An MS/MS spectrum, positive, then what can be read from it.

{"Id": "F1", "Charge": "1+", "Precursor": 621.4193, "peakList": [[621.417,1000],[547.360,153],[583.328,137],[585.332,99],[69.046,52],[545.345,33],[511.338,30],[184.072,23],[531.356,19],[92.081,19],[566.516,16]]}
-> Composition C30H62NaO11+; not identified further. This ion alone may not settle the call. Eluted at 889 s.

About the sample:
Source: Homo sapiens
Run details: material: vaginal fluid; method: LC-MS/MS positive, data-dependent MS2 setting IE0
Dataset: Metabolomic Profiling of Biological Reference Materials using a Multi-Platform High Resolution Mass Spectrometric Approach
Tags: Metabolomics, Biofluid
